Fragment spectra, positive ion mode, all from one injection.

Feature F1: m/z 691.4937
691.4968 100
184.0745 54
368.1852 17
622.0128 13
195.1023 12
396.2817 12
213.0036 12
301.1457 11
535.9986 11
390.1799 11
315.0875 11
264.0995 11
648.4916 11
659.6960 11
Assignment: Precursor loses HNCO to 648.4916. Retention time: 633 s.

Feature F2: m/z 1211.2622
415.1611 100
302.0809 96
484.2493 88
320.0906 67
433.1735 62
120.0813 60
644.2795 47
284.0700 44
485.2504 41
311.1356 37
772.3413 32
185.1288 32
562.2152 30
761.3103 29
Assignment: By mass alone: 120.0813 C8H10N+. Possible markers: 120.0813 (phenylalanine immonium). Retention time: 466 s.

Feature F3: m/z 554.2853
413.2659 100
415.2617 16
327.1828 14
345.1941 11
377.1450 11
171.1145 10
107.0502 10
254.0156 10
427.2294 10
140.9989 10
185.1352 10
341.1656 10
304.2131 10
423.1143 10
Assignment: Precursor loses C2H8NO4P to 413.2659. Retention time: 530 s.

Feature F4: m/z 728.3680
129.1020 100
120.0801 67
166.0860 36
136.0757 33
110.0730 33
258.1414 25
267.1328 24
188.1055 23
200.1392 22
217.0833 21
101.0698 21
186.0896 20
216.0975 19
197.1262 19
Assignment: By mass alone: 101.0698 C4H9N2O+. Retention time: 401 s.

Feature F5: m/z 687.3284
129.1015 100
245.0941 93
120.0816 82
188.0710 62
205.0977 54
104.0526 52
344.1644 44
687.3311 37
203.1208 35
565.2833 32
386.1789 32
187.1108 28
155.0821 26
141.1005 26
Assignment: By mass alone: 120.0816 C8H10N+. Possible markers: 120.0816 (phenylalanine immonium). Retention time: 384 s.

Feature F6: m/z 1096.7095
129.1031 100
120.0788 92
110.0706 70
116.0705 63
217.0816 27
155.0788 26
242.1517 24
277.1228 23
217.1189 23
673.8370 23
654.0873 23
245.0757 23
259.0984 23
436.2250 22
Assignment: By mass alone: 129.1031 C6H13N2O+, 116.0705 C5H10NO2+. Retention time: 413 s.

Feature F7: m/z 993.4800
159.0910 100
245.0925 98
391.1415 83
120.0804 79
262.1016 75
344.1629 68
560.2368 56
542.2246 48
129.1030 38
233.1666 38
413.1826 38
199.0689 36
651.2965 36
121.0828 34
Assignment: By mass alone: 129.1030 C6H13N2O+, 120.0804 C8H10N+. Possible markers: 120.0804 (phenylalanine immonium). Retention time: 415 s.

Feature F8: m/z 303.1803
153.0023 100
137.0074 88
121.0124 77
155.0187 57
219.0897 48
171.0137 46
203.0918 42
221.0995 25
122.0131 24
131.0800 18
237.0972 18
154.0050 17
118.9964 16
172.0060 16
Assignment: By mass alone: 131.0800 C5H11N2O2+. Retention time: 564 s.

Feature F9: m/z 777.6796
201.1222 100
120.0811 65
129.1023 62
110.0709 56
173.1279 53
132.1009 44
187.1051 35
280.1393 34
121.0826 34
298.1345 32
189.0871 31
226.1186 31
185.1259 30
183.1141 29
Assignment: By mass alone: 120.0811 C8H10N+. Possible markers: 120.0811 (phenylalanine immonium). Retention time: 385 s.

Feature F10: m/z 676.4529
184.0723 100 C5H15NO4P+
676.4542 16 C35H67NO9P+ (precursor)
185.0738 14
136.0702 11
322.1659 9 C17H24NO5+
363.7094 8
527.3588 8
130.1077 8
103.0572 7
351.7879 7
372.1624 7
419.7680 7
574.2894 7
527.0302 7
Assignment: Ion formula probably C35H67NO9P+. Likely class: Glycerophospholipids. Retention time: 559 s.

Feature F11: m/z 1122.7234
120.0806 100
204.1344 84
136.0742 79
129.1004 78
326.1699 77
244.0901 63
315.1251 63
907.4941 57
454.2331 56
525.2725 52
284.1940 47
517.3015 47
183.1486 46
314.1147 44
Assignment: By mass alone: 120.0806 C8H10N+. Possible markers: 120.0806 (phenylalanine immonium). Retention time: 460 s.

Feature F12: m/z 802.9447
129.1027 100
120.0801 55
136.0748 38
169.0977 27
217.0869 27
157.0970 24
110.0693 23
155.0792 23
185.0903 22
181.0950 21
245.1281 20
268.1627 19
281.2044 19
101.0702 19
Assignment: By mass alone: 129.1027 C6H13N2O+, 101.0702 C4H9N2O+. Retention time: 382 s.

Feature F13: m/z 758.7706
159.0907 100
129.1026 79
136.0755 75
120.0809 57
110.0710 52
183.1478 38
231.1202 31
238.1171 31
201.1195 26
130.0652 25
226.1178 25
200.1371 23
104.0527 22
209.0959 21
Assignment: By mass alone: 130.0652 C9H8N+, 120.0809 C8H10N+. Possible markers: 130.0652 (indole methylene), 120.0809 (phenylalanine immonium). Retention time: 442 s.

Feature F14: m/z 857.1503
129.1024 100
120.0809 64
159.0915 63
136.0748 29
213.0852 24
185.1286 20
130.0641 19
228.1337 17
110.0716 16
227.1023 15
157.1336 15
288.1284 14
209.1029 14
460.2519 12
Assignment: By mass alone: 120.0809 C8H10N+. Possible markers: 120.0809 (phenylalanine immonium). Retention time: 425 s.

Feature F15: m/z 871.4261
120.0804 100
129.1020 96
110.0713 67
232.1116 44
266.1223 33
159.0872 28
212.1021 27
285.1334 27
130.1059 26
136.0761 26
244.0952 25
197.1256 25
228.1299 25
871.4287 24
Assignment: By mass alone: 136.0761 C8H10NO+, 120.0804 C8H10N+. Possible markers: 136.0761 (tyrosine immonium), 120.0804 (phenylalanine immonium). Retention time: 388 s.

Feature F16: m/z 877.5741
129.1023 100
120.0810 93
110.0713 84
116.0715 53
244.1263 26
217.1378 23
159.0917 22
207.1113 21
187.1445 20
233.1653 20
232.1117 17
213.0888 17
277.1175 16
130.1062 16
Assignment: By mass alone: 120.0810 C8H10N+, 116.0715 C5H10NO2+. Possible markers: 120.0810 (phenylalanine immonium). Retention time: 415 s.

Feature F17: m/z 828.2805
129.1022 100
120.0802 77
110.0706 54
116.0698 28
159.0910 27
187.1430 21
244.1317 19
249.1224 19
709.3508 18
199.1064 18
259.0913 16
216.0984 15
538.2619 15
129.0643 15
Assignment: By mass alone: 159.0910 C10H11N2+, 120.0802 C8H10N+, 116.0698 C5H10NO2+. Possible markers: 159.0910 (tryptophan immonium), 120.0802 (phenylalanine immonium). Retention time: 413 s.

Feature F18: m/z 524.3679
184.0729 100 C5H15NO4P+
341.3035 50 C21H41O3+
185.0741 25
275.1566 19
342.3082 16
155.0104 15 C3H8O5P+
150.9424 11 C2O6P+
383.8799 10
184.1143 9
401.1436 9
136.0630 9
136.1136 8
339.2862 8 C21H39O3+
363.1864 8
Assignment: Ion formula probably C26H55NO7P+. Likely class: Glycerophospholipids. Retention time: 560 s.

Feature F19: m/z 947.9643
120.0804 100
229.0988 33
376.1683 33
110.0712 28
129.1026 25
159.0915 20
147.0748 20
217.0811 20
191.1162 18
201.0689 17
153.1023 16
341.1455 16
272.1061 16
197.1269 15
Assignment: By mass alone: 147.0748 C5H11N2O3+, 120.0804 C8H10N+. Possible markers: 120.0804 (phenylalanine immonium). Retention time: 380 s.

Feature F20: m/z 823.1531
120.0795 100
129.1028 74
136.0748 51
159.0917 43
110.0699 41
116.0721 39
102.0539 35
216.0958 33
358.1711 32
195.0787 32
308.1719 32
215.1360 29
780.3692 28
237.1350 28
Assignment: By mass alone: 129.1028 C6H13N2O+, 102.0539 C4H8NO2+. Retention time: 431 s.

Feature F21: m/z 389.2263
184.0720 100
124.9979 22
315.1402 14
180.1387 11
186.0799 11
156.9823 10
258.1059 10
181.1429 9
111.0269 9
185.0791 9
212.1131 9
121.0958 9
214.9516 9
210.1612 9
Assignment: By mass alone: 121.0958 C4H13N2O2+. Retention time: 509 s.

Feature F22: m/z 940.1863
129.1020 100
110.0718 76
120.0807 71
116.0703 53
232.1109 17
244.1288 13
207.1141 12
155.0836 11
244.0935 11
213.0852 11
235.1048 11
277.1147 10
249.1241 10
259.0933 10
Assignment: By mass alone: 120.0807 C8H10N+, 116.0703 C5H10NO2+. Possible markers: 120.0807 (phenylalanine immonium). Retention time: 411 s.

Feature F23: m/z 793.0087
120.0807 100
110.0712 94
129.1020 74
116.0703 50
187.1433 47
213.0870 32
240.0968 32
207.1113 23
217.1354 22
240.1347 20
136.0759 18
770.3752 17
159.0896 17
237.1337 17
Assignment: By mass alone: 120.0807 C8H10N+, 116.0703 C5H10NO2+. Possible markers: 120.0807 (phenylalanine immonium). Retention time: 412 s.

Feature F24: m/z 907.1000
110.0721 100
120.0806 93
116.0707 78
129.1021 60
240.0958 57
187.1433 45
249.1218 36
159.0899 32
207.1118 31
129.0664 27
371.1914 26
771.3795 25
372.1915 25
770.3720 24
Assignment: By mass alone: 120.0806 C8H10N+, 116.0707 C5H10NO2+. Possible markers: 120.0806 (phenylalanine immonium). Retention time: 418 s.

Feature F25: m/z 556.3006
415.2826 100 C26H39O4+
198.9724 29
356.2966 28 C24H38NO+
105.0706 27 C8H9+
133.1012 19 C10H13+
416.2883 17
176.9927 14
107.0997 14
309.1318 14
215.1879 13
329.0782 12 C14H18O7P+
117.0701 12 C9H9+
375.0673 12
441.1627 12 C21H30O8P+
Assignment: Ion formula probably C28H47NO8P+. Retention time: 540 s.

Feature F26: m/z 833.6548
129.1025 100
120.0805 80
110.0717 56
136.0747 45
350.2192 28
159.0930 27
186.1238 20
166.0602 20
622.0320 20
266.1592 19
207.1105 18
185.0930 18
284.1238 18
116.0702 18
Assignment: By mass alone: 120.0805 C8H10N+, 116.0702 C5H10NO2+. Possible markers: 120.0805 (phenylalanine immonium). Retention time: 411 s.

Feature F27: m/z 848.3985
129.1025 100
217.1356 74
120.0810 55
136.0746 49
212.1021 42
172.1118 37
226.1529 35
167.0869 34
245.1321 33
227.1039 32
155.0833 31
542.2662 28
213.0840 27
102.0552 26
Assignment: By mass alone: 172.1118 C12H14N+, 120.0810 C8H10N+, 102.0552 C4H8NO2+. Possible markers: 120.0810 (phenylalanine immonium). Retention time: 381 s.

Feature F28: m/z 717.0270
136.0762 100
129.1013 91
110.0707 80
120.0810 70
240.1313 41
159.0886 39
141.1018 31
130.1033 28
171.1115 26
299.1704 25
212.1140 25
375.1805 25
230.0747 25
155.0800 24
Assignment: By mass alone: 136.0762 C8H10NO+, 120.0810 C8H10N+. Possible markers: 136.0762 (tyrosine immonium), 120.0810 (phenylalanine immonium). Retention time: 397 s.

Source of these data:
Source: Homo sapiens
Acquired on: maXis
Study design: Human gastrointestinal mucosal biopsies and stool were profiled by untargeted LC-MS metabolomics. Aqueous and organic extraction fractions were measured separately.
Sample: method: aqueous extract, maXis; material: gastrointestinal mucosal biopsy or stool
Study: Human dataset
MassIVE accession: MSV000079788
